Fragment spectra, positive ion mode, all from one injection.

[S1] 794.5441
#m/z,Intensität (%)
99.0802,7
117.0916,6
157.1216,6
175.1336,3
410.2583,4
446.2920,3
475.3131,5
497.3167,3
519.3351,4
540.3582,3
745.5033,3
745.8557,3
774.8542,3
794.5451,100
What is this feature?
No formula scored well. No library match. RT = 11.9 min

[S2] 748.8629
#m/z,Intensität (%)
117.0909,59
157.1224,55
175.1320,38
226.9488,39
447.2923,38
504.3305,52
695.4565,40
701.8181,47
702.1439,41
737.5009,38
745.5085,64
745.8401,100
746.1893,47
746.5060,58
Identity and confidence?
Small ions: 157.1224 C9H17O2+, 117.0909 C6H13O2+. No formula scored well. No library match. RT = 12.1 min

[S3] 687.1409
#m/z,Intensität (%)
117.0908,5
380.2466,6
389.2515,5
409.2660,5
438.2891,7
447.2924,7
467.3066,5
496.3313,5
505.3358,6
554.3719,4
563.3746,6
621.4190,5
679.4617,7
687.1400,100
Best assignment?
Small ions: 117.0908 C6H13O2+. No formula scored well. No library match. RT = 12.1 min

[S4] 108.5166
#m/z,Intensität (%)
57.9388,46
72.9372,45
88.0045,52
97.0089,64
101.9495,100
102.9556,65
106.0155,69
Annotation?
Likely inorganic or metal-containing ion. A better scan would help confirm this. Confidence 0.68. RT = 12.4 min

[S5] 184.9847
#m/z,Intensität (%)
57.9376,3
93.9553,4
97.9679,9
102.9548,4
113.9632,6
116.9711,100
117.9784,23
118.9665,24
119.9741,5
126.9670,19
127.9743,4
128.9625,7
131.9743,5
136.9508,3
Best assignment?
Likely inorganic or metal-containing ion. Confidence 0.80. RT = 12.4 min

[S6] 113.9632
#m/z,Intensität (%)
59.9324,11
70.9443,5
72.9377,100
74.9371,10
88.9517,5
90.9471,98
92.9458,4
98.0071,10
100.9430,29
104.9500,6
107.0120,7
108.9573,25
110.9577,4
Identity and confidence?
Likely inorganic or metal-containing ion. Confidence 0.80. RT = 12.4 min

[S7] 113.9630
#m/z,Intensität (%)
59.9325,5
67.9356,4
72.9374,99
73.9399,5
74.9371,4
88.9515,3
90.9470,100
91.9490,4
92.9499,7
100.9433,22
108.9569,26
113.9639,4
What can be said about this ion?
Likely inorganic or metal-containing ion. Confidence 0.80. RT = 12.4 min

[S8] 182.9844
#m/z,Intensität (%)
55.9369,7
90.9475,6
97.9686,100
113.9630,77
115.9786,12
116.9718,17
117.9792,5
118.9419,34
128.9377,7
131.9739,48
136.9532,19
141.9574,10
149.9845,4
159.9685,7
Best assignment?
Likely inorganic or metal-containing ion. Confidence 0.80. RT = 12.5 min

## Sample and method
Organism: Rattus norvegicus
Instrument: impact
Preparation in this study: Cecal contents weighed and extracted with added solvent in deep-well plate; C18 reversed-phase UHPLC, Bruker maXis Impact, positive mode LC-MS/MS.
Sample metadata: material: cecal content; method: C18 reversed-phase UHPLC, positive mode, Bruker maXis Impact
MassIVE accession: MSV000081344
